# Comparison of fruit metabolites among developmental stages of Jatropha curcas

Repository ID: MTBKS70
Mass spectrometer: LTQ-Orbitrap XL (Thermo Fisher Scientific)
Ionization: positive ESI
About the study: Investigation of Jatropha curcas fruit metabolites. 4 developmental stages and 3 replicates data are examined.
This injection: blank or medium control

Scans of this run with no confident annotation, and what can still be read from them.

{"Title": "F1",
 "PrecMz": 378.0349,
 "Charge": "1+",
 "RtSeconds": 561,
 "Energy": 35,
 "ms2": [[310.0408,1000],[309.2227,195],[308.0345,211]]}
Likely inorganic or metal-containing ion. A better scan would help confirm this. Confidence 0.78.

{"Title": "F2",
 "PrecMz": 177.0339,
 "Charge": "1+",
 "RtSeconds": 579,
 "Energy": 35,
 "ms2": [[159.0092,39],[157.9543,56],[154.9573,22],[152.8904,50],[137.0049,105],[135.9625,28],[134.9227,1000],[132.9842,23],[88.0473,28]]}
Likely inorganic or metal-containing ion. A better scan would help confirm this. Confidence 0.78.

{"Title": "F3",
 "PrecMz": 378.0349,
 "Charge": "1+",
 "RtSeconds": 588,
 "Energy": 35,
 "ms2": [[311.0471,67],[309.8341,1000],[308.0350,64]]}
Likely inorganic or metal-containing ion. A better scan would help confirm this. Confidence 0.78.

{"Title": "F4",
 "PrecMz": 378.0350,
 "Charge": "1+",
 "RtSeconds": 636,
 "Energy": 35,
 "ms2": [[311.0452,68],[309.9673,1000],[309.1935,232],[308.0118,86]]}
Likely inorganic or metal-containing ion. A better scan would help confirm this. Confidence 0.78.

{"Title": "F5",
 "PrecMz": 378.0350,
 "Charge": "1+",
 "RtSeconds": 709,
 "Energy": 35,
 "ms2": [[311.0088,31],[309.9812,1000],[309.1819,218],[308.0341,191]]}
Likely inorganic or metal-containing ion. A better scan would help confirm this. Confidence 0.78.

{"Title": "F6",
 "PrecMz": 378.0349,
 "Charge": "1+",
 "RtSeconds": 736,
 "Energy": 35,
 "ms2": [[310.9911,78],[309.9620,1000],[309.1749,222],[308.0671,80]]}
Likely inorganic or metal-containing ion. A better scan would help confirm this. Confidence 0.78.

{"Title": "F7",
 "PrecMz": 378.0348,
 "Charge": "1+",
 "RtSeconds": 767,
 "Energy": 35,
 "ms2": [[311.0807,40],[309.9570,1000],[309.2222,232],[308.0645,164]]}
Likely inorganic or metal-containing ion. A better scan would help confirm this. Confidence 0.78.

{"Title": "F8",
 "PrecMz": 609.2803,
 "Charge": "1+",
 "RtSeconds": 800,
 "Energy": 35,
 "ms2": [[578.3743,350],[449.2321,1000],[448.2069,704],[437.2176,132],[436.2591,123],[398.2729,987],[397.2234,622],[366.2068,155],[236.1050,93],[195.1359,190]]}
Tentatively Reserpine, COC(=O)C1C2CC3c4[nH]c5cc(OC)ccc5c4CCN3CC2CC(OC(=O)c2cc(OC)c(OC)c(OC)c2)C1OC (C33H40N2O9, [M+H]+). A better scan would help confirm this. Confidence 0.58.
Chance of each structure for C33H40N2O9 [M+H]+: Reserpine, COC(=O)C1C2CC3c4[nH]c5cc(OC)ccc5c4CCN3CC2CC(OC(=O)c2cc(OC)c(OC)c(OC)c2)C1OC: 0.58; Methoserpidine, COC(=O)C1C2CC3c4[nH]c5ccc(OC)cc5c4CCN3CC2CC(OC(=O)c2cc(OC)c(OC)c(OC)c2)C1OC: 0.12; none of these: 0.30
Annotated peaks: 366.2068: C23H28NO3+; 397.2234: C21H33O7+; 437.2176: C23H33O8+

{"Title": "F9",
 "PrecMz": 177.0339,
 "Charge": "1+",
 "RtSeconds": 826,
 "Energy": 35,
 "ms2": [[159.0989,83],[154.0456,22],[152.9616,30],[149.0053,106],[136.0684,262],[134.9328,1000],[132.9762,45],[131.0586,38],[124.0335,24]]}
Likely inorganic or metal-containing ion. A better scan would help confirm this. Confidence 0.78.

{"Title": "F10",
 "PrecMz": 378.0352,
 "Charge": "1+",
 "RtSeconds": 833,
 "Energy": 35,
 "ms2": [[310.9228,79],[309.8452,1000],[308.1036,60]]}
Likely inorganic or metal-containing ion. A better scan would help confirm this. Confidence 0.78.

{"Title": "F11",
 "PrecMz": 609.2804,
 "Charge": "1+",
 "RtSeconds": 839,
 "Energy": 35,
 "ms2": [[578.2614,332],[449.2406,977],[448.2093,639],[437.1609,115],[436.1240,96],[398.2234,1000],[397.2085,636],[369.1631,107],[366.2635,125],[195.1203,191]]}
Tentatively Reserpine, COC(=O)C1C2CC3c4[nH]c5cc(OC)ccc5c4CCN3CC2CC(OC(=O)c2cc(OC)c(OC)c(OC)c2)C1OC or a related isomer (C33H40N2O9, [M+H]+). Confidence 0.52.
Chance of each structure for C33H40N2O9 [M+H]+: Reserpine, COC(=O)C1C2CC3c4[nH]c5cc(OC)ccc5c4CCN3CC2CC(OC(=O)c2cc(OC)c(OC)c(OC)c2)C1OC: 0.32; Methoserpidine, COC(=O)C1C2CC3c4[nH]c5ccc(OC)cc5c4CCN3CC2CC(OC(=O)c2cc(OC)c(OC)c(OC)c2)C1OC: 0.06; none of these: 0.62
Annotated peaks: 437.1609: C25H25O7+

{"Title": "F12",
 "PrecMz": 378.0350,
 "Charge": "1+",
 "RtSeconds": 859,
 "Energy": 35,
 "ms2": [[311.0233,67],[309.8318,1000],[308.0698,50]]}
Likely inorganic or metal-containing ion. A better scan would help confirm this. Confidence 0.78.

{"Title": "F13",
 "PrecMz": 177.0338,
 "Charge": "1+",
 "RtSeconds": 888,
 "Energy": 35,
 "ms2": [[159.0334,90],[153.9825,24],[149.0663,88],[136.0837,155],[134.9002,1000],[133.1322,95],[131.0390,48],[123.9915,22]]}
Likely inorganic or metal-containing ion. A better scan would help confirm this. Confidence 0.78.

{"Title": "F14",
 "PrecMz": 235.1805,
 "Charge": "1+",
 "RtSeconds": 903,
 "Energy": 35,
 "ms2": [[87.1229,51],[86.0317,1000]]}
Ion formula probably C14H23N2O+. Some main peaks are unassigned, so the spectrum may be mixed.

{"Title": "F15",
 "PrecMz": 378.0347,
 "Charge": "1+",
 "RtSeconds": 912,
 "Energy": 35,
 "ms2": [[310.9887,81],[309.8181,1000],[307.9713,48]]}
Likely inorganic or metal-containing ion. A better scan would help confirm this. Confidence 0.78.

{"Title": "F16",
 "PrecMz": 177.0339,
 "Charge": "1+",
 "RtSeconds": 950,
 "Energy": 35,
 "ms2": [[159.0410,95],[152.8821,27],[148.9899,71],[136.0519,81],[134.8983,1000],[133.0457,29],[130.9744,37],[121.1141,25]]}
Likely inorganic or metal-containing ion. A better scan would help confirm this. Confidence 0.78.

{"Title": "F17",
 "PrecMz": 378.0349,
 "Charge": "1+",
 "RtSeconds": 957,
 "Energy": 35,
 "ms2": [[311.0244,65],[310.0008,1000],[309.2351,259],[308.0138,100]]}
Likely inorganic or metal-containing ion. A better scan would help confirm this. Confidence 0.78.

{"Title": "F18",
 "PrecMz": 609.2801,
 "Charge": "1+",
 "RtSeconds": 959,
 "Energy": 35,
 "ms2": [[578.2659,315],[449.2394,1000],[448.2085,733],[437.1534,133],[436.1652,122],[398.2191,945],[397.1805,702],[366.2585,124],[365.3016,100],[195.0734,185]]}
Tentatively Reserpine, COC(=O)C1C2CC3c4[nH]c5cc(OC)ccc5c4CCN3CC2CC(OC(=O)c2cc(OC)c(OC)c(OC)c2)C1OC (C33H40N2O9, [M+H]+). A better scan would help confirm this. Confidence 0.52.
Chance of each structure for C33H40N2O9 [M+H]+: Reserpine, COC(=O)C1C2CC3c4[nH]c5cc(OC)ccc5c4CCN3CC2CC(OC(=O)c2cc(OC)c(OC)c(OC)c2)C1OC: 0.52; Methoserpidine, COC(=O)C1C2CC3c4[nH]c5ccc(OC)cc5c4CCN3CC2CC(OC(=O)c2cc(OC)c(OC)c(OC)c2)C1OC: 0.07; none of these: 0.41
Annotated peaks: 397.1805: C27H25O3+; 398.2191: C20H32NO7+; 437.1534: C20H25N2O9+

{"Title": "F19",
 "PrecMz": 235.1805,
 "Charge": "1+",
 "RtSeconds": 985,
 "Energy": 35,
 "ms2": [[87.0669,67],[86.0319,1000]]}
Ion formula probably C14H23N2O+. Some main peaks are unassigned, so the spectrum may be mixed.

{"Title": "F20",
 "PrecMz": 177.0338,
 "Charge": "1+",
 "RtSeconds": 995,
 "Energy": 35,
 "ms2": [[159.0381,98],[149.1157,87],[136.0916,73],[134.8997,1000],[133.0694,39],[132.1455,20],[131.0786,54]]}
Likely inorganic or metal-containing ion. A better scan would help confirm this. Confidence 0.78.

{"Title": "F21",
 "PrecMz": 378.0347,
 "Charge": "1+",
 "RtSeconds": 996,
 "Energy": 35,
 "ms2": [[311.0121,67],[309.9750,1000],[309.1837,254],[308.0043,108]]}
Likely inorganic or metal-containing ion. A better scan would help confirm this. Confidence 0.78.

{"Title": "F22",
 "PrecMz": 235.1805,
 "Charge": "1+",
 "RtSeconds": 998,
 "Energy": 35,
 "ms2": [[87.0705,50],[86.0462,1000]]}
Ion formula probably C14H23N2O+. Confidence 0.66.

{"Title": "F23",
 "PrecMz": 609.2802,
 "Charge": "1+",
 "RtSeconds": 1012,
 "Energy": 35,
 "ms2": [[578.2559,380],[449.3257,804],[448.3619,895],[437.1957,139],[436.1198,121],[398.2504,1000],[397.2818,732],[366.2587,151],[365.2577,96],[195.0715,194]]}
Ion formula probably C33H41N2O9+. A better scan would help confirm this.

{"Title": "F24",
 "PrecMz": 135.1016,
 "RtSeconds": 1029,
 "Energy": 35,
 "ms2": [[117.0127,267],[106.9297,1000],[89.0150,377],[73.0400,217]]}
Ion formula probably C6H15O3+. Some main peaks are unassigned, so the spectrum may be mixed.

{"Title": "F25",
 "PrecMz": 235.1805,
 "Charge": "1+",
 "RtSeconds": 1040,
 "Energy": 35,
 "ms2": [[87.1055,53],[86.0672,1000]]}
Ion formula probably C14H23N2O+. Some main peaks are unassigned, so the spectrum may be mixed.

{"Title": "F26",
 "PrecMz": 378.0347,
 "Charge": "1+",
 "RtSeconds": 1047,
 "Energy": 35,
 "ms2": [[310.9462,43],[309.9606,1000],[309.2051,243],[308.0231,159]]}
Likely inorganic or metal-containing ion. Confidence 0.80.

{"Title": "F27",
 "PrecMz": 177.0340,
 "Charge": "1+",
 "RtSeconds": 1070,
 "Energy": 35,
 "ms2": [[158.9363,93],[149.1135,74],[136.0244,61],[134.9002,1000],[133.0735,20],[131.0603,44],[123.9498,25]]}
Likely inorganic or metal-containing ion. A better scan would help confirm this. Confidence 0.78.

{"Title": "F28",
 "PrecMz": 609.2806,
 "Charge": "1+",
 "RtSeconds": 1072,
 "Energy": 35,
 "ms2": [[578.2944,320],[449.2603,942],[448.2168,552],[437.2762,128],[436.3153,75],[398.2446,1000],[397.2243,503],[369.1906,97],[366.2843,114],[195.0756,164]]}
Tentatively Reserpine, COC(=O)C1C2CC3c4[nH]c5cc(OC)ccc5c4CCN3CC2CC(OC(=O)c2cc(OC)c(OC)c(OC)c2)C1OC (C33H40N2O9, [M+H]+). A better scan would help confirm this. Confidence 0.52.
Chance of each structure for C33H40N2O9 [M+H]+: Reserpine, COC(=O)C1C2CC3c4[nH]c5cc(OC)ccc5c4CCN3CC2CC(OC(=O)c2cc(OC)c(OC)c(OC)c2)C1OC: 0.52; Methoserpidine, COC(=O)C1C2CC3c4[nH]c5ccc(OC)cc5c4CCN3CC2CC(OC(=O)c2cc(OC)c(OC)c(OC)c2)C1OC: 0.05; none of these: 0.43
Annotated peaks: 195.0756: C9H11N2O3+; 369.1906: C19H29O7+

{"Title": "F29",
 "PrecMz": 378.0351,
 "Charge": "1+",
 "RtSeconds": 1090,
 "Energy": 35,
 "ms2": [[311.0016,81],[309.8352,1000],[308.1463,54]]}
Likely inorganic or metal-containing ion. A better scan would help confirm this. Confidence 0.78.

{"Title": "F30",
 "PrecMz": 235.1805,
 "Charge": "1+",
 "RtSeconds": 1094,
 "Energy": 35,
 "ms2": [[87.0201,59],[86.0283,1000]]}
Ion formula probably C14H23N2O+. Some main peaks are unassigned, so the spectrum may be mixed.

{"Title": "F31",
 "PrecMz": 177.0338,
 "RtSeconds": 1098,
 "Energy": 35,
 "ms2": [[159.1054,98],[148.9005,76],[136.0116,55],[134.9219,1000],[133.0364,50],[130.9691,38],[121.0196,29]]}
Likely inorganic or metal-containing ion. Confidence 0.80.

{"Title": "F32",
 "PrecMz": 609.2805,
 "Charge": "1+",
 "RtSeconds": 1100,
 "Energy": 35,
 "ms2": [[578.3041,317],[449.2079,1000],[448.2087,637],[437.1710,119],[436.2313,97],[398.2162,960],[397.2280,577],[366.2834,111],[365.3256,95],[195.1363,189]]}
[M+H]+ of C33H40N2O9; probably Reserpine, COC(=O)C1C2CC3c4[nH]c5cc(OC)ccc5c4CCN3CC2CC(OC(=O)c2cc(OC)c(OC)c(OC)c2)C1OC or a near isomer. A better scan would help confirm this. Confidence 0.81.
Chance of each structure for C33H40N2O9 [M+H]+: Reserpine, COC(=O)C1C2CC3c4[nH]c5cc(OC)ccc5c4CCN3CC2CC(OC(=O)c2cc(OC)c(OC)c(OC)c2)C1OC: 0.26; Methoserpidine, COC(=O)C1C2CC3c4[nH]c5ccc(OC)cc5c4CCN3CC2CC(OC(=O)c2cc(OC)c(OC)c(OC)c2)C1OC: 0.12; COC(=O)C1=C(OC)C(OC(=O)c2cc(OC)c(OC)c(OC)c2)CC2CN3CCC4c5ccc(OC)cc5NC4C3CC12: 0.03; none of these: 0.59
Annotated peaks: 195.1363: C12H19O2+; 397.2280: C27H29N2O+; 398.2162: C20H32NO7+; 437.1710: C24H25N2O6+

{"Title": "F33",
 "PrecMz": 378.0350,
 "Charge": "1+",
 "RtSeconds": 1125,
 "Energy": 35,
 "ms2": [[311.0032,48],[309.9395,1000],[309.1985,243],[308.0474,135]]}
Likely inorganic or metal-containing ion. A better scan would help confirm this. Confidence 0.78.

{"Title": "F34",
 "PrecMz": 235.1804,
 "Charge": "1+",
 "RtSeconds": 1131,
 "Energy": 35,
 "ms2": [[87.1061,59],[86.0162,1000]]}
Ion formula probably C14H23N2O+. Confidence 0.66.
